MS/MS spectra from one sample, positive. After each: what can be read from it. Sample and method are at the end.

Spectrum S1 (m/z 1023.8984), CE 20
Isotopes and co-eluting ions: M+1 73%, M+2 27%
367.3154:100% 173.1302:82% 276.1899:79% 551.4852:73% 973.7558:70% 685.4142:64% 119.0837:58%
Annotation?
Composition C65H119N2O6+; not identified further. Another ion of the same compound would help confirm this. It comes off at 602 s.

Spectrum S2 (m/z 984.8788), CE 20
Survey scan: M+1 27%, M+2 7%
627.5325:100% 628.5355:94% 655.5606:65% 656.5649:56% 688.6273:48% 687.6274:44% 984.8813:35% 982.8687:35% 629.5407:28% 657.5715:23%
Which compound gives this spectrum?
Composition C63H116NO6+; not identified further. The selected precursor is its M+2 isotope peak. It comes off at 603 s.

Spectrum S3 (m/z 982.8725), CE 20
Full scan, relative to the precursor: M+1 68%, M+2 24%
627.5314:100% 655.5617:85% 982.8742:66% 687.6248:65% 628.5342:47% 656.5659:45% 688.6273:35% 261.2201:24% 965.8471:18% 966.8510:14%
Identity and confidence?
Peaks explained: 966.8510 C62H112NO6+, 688.6273 C44H82NO4+, 261.2201 C18H29O+. Composition C63H116NO6+; not identified further. It comes off at 600 s.

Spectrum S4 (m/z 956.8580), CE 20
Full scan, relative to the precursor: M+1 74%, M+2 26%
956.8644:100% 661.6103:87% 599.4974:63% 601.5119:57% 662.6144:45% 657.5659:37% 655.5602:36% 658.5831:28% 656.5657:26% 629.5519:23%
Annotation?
Composition C61H114NO6+; not identified further. A better scan would help confirm this. It comes off at 601 s.

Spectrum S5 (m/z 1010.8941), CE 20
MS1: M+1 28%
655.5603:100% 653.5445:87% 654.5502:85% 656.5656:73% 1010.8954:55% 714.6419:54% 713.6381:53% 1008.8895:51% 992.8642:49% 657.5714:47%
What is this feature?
Composition C65H118NO6+; not identified further. The selected precursor is its M+2 isotope peak. It comes off at 601 s.

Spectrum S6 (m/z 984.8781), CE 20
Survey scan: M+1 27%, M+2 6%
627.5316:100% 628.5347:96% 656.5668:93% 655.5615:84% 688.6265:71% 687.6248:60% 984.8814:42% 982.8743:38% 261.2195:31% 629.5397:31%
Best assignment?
Composition C63H116NO6+; not identified further. The selected precursor is its M+2 isotope peak. It comes off at 600 s.

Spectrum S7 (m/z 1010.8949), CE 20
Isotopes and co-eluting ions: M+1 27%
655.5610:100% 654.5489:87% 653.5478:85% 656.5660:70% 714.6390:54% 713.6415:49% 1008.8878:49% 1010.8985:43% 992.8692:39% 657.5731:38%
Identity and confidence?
Composition C65H118NO6+; not identified further. Likely class: Glycerolipids. The selected precursor is its M+2 isotope peak. It comes off at 604 s.

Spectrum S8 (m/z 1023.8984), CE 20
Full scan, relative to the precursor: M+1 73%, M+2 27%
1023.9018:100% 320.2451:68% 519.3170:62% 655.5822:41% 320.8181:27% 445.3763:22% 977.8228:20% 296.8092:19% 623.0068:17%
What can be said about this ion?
Composition C65H119N2O6+; not identified further. Another ion of the same compound would help confirm this. It comes off at 601 s.

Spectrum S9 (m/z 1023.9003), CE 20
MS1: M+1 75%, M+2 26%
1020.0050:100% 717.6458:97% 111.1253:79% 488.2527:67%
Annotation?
Best ion formula, uncertain: C65H119N2O6+. Another ion of the same compound would help confirm this. It comes off at 600 s.

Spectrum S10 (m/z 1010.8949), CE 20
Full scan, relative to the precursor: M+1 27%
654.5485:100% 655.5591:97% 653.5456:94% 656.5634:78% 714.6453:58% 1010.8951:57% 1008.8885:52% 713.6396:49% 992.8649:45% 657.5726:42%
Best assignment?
Composition C65H118NO6+; not identified further. The selected precursor is its M+2 isotope peak. It comes off at 603 s.

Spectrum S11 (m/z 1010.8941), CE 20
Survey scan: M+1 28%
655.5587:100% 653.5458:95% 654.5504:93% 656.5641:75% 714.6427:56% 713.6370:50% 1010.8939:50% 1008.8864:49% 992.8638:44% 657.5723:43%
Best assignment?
Composition C65H118NO6+; not identified further. The selected precursor is its M+2 isotope peak. It comes off at 602 s.

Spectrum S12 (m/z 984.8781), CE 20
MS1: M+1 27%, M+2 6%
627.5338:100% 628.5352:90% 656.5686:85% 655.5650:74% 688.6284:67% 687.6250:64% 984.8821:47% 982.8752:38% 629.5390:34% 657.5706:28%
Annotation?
Composition C63H116NO6+; not identified further. The selected precursor is its M+2 isotope peak. It comes off at 601 s.

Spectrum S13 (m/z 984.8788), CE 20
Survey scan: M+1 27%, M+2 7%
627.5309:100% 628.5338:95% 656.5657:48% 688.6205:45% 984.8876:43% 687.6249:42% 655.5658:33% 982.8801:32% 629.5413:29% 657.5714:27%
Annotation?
Composition C63H116NO6+; not identified further. The selected precursor is its M+2 isotope peak. It comes off at 604 s.

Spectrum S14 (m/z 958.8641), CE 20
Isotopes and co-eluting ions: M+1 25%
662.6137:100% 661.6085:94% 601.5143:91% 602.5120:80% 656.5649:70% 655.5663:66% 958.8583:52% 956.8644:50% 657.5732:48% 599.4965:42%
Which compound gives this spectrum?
Composition C61H114NO6+; not identified further. The selected precursor is its M+2 isotope peak. It comes off at 600 s.

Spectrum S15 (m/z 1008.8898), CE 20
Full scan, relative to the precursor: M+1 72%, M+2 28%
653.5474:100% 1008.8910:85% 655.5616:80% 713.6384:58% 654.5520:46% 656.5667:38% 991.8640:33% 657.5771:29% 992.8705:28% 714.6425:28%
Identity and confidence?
Composition C65H118NO6+; not identified further. A better scan would help confirm this. It comes off at 603 s.

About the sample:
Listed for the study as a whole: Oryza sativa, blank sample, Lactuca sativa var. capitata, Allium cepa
MS platform: Waters Xevo G2 Q-Tof
Sample metadata: tissue: seed; organism: Brassica napus
Study: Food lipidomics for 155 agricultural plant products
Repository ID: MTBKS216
